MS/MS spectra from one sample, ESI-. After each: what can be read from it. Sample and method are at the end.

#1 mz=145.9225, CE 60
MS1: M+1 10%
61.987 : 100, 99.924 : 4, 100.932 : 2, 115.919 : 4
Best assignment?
Reads as inorganic or metal-containing ion. Confidence 0.80. Observed at 665 s.

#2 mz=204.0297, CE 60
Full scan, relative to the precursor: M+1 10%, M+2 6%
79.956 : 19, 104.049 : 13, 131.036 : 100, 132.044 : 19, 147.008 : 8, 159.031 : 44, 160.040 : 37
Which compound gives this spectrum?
Mass differences fit CO2 to 160.040. Small ions: 159.031 C6H7O5-. Observed at 170 s.

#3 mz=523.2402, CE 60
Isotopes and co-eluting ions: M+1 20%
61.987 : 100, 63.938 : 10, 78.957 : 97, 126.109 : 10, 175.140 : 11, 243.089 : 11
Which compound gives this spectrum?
Tentative composition C23H39O13-. Much of the strong signal is not assigned to this ion. Observed at 384 s.

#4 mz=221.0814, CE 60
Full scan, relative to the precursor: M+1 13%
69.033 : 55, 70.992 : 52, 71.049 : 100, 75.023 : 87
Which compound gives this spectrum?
The ion is C12H13O4-. Much of the strong signal is not assigned to this ion. Observed at 295 s.

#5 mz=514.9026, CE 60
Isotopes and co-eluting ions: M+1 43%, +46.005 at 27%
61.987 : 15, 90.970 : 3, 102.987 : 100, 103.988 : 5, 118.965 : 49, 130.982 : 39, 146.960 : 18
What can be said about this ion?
Reads as inorganic or metal-containing ion. Confidence 0.65. Observed at 62 s.

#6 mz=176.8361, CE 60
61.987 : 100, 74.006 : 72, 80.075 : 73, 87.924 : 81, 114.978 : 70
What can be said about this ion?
Reads as inorganic or metal-containing ion. Confidence 0.65. Observed at 45 s.

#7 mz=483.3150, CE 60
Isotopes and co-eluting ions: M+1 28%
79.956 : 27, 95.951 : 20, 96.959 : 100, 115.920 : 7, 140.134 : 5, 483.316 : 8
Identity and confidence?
Tentative composition C27H47O5S-. This ion alone may not settle the call. Observed at 776 s.

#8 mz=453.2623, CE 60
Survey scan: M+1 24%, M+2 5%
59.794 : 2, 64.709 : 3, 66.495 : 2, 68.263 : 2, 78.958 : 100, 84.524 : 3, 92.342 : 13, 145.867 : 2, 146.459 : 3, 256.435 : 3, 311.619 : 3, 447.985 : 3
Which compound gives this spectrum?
Tentative composition C21H42O8P-. This scan alone may not settle the call. Observed at 271 s.

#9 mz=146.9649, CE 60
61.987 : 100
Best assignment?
Reads as inorganic or metal-containing ion. Confidence 0.65. Observed at 662 s.

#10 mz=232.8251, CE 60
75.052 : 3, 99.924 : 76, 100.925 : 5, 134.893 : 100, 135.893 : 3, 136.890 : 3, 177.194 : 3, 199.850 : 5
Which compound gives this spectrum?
Reads as inorganic or metal-containing ion. Confidence 0.80. Observed at 769 s.

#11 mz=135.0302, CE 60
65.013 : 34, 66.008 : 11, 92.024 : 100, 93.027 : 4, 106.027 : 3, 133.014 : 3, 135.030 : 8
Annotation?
Tentative composition C4H7O5-. May be an in-source fragment. Much of the strong signal is not assigned to this ion. The spectrum may be mixed. Observed at 145 s.

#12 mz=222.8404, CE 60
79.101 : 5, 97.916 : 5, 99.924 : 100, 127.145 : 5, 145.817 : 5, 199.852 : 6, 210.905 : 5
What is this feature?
Reads as inorganic or metal-containing ion. Confidence 0.65. Observed at 780 s.

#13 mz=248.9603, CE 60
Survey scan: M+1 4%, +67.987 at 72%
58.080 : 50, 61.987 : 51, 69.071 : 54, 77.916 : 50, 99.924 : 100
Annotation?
Reads as inorganic or metal-containing ion. Confidence 0.65. Observed at 637 s.

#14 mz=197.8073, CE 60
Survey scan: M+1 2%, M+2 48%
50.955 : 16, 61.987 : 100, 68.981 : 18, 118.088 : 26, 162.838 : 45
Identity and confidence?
Reads as inorganic or metal-containing ion. Confidence 0.65. Observed at 571 s.

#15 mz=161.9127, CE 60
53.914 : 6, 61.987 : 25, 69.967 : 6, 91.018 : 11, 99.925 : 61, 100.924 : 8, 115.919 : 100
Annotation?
Reads as inorganic or metal-containing ion. Confidence 0.80. The spectrum may be mixed. Observed at 495 s.

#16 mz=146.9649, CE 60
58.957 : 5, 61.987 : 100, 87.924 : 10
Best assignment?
Reads as inorganic or metal-containing ion. Confidence 0.65. The spectrum may be mixed. Observed at 499 s.

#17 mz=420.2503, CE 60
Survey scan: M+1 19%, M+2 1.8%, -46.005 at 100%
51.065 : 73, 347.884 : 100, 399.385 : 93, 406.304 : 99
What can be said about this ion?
Tentative composition C22H34N3O5-. This scan alone may not settle the call. Much of the strong signal is not assigned to this ion. Observed at 360 s.

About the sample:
Acquired on: Thermo Q Exactive Orbitrap
Run type: pooled QC
Run details: duration: 2 weeks; material: Feces; chromatography: Reversed phase; ACQUITY UPLC HSS T3 (100 x 2.1mm, 1.8um)
Dataset: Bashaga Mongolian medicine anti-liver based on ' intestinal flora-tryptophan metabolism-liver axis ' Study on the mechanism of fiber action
